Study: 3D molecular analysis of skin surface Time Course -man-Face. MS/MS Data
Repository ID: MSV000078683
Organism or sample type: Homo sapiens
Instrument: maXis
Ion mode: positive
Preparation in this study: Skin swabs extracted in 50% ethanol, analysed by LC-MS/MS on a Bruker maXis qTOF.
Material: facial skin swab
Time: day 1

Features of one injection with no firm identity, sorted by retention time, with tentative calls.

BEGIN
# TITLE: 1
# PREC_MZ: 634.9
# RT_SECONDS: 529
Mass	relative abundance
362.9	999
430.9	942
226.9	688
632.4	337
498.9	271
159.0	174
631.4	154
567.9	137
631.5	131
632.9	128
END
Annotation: Reads as inorganic or metal-containing ion.

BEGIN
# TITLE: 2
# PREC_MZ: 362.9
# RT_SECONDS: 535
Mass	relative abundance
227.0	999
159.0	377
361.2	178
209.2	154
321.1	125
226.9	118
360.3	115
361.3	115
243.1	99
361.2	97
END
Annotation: Reads as inorganic or metal-containing ion. A better scan would help confirm this.

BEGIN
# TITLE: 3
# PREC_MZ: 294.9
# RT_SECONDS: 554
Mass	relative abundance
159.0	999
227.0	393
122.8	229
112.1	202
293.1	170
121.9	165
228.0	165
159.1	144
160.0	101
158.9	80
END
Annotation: Reads as inorganic or metal-containing ion.

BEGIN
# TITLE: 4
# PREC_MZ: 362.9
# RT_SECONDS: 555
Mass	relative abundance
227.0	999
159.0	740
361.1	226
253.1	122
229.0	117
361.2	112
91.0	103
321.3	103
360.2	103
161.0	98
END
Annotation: Reads as inorganic or metal-containing ion.

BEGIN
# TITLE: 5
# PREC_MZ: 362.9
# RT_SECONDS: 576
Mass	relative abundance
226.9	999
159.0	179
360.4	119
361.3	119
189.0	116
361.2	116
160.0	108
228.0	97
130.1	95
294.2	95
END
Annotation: Reads as inorganic or metal-containing ion. A better scan would help confirm this.

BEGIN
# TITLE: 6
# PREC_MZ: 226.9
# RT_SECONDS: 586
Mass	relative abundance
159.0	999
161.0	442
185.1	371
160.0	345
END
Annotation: Reads as inorganic or metal-containing ion.

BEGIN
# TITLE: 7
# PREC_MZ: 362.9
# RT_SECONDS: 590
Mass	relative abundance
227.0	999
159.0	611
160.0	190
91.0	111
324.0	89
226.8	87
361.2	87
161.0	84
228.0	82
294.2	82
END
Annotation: Reads as inorganic or metal-containing ion.

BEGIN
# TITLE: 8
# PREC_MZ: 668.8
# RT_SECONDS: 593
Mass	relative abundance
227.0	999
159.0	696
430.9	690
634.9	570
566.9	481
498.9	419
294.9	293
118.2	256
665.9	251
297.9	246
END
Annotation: Reads as inorganic or metal-containing ion.

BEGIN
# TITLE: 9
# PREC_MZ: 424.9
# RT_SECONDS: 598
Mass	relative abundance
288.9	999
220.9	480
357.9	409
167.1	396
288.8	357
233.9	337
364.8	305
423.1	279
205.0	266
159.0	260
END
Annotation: Reads as inorganic or metal-containing ion.

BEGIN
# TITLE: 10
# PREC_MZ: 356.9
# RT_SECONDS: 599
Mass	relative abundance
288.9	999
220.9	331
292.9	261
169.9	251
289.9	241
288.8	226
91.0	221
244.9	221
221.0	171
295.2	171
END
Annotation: Reads as inorganic or metal-containing ion.
